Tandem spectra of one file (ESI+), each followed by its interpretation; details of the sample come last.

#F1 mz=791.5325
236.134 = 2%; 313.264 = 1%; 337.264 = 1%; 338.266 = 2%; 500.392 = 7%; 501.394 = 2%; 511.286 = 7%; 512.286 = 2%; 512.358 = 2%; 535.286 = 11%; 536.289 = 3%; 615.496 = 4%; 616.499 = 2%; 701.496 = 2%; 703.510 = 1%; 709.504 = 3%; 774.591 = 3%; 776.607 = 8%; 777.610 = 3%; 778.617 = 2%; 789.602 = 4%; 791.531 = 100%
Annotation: Ion formula probably C45H75O11+. This ion alone may not settle the call. It comes off at 7.7 min.

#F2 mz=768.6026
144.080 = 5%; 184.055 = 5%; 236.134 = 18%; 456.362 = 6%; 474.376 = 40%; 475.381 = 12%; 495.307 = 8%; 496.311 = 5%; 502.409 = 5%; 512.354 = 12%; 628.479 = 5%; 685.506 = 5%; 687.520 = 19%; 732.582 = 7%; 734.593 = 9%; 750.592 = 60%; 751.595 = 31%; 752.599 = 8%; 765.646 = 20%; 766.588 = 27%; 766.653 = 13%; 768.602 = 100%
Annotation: Losses from the precursor: H2O to 750.592, 2 H2O to 732.582. Low-mass fragments fit 144.080 C10H10N+. It comes off at 7.8 min.

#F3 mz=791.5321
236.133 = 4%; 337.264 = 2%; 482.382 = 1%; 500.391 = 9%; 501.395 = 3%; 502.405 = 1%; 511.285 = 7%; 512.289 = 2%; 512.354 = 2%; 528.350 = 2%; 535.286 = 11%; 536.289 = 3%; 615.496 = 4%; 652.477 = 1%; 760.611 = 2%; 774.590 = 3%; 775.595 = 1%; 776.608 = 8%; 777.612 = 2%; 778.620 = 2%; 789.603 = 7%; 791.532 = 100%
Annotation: Ion formula probably C45H75O11+. This ion alone may not settle the call. It comes off at 7.7 min.

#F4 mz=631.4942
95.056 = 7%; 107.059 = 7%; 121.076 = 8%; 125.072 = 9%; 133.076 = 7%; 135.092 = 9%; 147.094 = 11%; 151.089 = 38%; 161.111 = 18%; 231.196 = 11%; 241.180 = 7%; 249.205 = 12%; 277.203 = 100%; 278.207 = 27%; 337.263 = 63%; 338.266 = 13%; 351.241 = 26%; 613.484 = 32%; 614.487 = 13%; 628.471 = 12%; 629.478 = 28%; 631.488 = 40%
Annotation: Losses from the precursor: H2O to 613.484. Low-mass fragments fit 133.076 C8H9N2+, 121.076 C7H9N2+. It comes off at 7.4 min.

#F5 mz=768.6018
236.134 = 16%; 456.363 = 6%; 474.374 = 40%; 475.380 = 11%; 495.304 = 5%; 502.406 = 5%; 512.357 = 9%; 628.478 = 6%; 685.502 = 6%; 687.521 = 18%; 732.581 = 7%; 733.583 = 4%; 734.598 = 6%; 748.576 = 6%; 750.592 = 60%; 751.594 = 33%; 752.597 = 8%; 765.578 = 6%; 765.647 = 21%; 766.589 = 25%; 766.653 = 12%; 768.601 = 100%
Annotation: Losses from the precursor: H2O to 750.592, 2 H2O to 732.581. It comes off at 7.8 min.

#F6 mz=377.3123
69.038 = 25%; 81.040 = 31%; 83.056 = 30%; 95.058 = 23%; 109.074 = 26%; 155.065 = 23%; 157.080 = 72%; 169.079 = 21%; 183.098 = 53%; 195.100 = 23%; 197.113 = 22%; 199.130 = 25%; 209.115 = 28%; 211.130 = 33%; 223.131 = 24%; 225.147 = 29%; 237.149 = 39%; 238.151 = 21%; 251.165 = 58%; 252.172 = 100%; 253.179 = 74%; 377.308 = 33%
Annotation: Not annotated. It comes off at 7.3 min.

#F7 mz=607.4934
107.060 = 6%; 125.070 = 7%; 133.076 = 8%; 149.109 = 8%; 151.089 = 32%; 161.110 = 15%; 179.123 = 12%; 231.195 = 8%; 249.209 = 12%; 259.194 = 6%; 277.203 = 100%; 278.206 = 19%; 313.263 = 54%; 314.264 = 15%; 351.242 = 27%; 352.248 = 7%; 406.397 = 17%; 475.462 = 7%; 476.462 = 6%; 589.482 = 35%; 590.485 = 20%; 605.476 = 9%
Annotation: Losses from the precursor: H2O to 589.482. Low-mass fragments fit 133.076 C8H9N2+, 107.060 C6H7N2+. It comes off at 7.6 min.

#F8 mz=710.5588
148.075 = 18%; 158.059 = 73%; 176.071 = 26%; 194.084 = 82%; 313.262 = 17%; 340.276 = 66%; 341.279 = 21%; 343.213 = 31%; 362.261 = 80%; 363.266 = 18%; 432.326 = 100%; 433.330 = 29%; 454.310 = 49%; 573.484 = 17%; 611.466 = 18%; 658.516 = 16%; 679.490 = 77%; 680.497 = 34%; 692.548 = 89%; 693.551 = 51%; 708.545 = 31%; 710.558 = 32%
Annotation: Losses from the precursor: H2O to 692.548. It comes off at 7.8 min.

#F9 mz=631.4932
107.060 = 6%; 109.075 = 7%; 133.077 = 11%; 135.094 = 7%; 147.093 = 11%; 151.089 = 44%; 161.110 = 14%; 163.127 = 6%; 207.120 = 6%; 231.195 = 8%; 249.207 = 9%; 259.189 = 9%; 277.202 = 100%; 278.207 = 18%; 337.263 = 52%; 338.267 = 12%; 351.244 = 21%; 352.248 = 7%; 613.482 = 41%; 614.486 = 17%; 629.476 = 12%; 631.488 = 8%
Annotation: Losses from the precursor: H2O to 613.482. Low-mass fragments fit 107.060 C6H7N2+. It comes off at 7.4 min.

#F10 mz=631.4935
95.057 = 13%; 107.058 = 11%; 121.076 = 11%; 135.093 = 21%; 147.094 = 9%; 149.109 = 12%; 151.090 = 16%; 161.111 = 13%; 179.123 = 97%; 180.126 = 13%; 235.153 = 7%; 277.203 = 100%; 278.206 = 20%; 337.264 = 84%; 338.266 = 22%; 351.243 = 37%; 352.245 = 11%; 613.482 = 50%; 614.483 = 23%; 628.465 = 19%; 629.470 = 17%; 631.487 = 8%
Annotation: Losses from the precursor: H2O to 613.482. Low-mass fragments fit 121.076 C7H9N2+. It comes off at 7.3 min.

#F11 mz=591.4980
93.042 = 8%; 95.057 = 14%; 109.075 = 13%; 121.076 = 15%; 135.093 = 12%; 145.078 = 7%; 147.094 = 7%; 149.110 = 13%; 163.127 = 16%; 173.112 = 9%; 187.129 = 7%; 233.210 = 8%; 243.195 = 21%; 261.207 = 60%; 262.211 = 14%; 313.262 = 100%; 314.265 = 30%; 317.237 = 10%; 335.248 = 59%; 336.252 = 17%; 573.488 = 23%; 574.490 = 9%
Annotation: Losses from the precursor: H2O to 573.488. Low-mass fragments fit 121.076 C7H9N2+. It comes off at 7.5 min.

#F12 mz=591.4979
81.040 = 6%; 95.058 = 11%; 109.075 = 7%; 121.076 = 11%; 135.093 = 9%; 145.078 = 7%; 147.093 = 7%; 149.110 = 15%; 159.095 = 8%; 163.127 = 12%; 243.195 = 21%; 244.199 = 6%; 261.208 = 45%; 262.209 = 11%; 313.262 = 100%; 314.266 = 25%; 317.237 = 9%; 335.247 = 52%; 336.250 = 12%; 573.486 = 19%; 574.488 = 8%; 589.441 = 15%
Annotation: Losses from the precursor: H2O to 573.486. Low-mass fragments fit 121.076 C7H9N2+. It comes off at 7.5 min.

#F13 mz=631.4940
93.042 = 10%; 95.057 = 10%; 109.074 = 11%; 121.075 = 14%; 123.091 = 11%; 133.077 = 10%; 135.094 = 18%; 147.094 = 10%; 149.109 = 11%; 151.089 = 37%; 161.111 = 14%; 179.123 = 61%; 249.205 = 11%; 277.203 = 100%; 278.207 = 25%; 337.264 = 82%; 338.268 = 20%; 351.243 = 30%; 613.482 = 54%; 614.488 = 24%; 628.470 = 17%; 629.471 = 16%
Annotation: Losses from the precursor: H2O to 613.482. Low-mass fragments fit 123.091 C7H11N2+. It comes off at 7.3 min.

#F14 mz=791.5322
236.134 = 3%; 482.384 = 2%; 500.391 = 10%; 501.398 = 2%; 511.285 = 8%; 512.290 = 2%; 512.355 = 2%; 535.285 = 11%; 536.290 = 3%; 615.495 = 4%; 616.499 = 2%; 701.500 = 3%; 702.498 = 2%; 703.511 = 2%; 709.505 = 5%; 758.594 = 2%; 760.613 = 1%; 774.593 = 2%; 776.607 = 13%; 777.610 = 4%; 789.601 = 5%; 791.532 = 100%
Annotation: Ion formula probably C45H75O11+. This ion alone may not settle the call. It comes off at 7.7 min.

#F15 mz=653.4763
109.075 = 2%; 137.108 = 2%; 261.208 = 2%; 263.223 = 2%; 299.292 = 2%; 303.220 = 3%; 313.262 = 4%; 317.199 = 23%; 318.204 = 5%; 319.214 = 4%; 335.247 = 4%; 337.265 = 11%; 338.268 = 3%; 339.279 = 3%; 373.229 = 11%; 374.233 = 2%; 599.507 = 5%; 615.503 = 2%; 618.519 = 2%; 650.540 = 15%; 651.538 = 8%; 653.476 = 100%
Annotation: Low-mass fragments fit 137.108 C8H13N2+, 109.075 C6H9N2+. It comes off at 7.4 min.

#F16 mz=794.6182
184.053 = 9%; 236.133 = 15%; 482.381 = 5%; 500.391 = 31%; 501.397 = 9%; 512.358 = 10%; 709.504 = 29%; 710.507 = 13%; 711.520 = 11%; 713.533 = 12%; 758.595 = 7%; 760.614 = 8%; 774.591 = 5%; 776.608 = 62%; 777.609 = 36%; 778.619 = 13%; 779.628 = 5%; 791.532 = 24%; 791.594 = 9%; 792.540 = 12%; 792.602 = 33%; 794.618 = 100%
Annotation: Losses from the precursor: H2O to 776.608, 2 H2O to 758.595. It comes off at 7.8 min.

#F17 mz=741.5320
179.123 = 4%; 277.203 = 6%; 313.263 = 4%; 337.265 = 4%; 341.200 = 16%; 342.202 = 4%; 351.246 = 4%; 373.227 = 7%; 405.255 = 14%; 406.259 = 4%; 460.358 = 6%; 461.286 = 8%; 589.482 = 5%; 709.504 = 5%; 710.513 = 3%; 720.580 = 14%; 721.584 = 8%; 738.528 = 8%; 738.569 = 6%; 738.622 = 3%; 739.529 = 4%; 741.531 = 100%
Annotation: Losses from the precursor: CH4O to 709.504. It comes off at 7.6 min.

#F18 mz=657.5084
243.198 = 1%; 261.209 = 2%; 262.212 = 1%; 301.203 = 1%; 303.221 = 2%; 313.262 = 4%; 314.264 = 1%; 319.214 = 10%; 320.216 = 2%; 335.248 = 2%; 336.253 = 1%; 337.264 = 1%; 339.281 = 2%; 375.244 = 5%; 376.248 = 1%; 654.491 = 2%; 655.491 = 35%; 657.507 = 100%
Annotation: Ion formula probably C39H70NaO6+. The call may need more than this one scan. It comes off at 7.5 min.

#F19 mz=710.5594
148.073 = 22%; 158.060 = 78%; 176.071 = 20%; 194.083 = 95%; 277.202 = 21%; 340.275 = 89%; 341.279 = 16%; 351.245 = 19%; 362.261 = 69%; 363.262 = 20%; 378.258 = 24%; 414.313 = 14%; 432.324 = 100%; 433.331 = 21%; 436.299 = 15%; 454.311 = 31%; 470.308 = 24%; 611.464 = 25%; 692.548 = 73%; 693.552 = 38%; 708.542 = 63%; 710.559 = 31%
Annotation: Losses from the precursor: H2O to 692.548. It comes off at 7.9 min.

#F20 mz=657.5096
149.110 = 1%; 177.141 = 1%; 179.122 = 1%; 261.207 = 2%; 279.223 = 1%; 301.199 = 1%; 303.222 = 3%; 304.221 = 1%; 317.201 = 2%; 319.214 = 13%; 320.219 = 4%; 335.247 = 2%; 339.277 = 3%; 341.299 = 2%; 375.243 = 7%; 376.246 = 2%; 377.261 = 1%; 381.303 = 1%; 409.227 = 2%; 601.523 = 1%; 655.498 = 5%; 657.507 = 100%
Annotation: Ion formula probably C39H70NaO6+. The call may need more than this one scan. It comes off at 7.9 min.

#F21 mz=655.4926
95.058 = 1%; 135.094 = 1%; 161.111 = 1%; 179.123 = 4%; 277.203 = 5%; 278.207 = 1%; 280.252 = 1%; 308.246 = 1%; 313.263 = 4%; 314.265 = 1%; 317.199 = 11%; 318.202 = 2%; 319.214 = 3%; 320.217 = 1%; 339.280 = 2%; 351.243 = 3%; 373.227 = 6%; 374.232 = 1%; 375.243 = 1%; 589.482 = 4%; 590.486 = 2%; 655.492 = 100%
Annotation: Unknown. It comes off at 7.6 min.

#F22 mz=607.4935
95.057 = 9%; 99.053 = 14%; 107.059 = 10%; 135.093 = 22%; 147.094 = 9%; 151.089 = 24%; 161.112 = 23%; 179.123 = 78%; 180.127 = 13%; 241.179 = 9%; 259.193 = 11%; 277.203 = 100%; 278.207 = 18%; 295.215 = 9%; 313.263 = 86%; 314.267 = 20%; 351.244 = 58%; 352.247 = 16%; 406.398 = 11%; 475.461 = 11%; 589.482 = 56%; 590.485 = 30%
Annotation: Losses from the precursor: H2O to 589.482. It comes off at 7.6 min.

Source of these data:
Species: Suillellus amygdalinus
MS platform: impact HD
Study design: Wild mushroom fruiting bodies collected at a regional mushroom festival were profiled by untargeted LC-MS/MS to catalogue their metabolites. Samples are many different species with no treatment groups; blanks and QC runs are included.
Extract: methanol
Setting: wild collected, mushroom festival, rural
Material: mushroom fruiting body tissue
Title: Mount Pisgah Mushrooms 2019 Samples
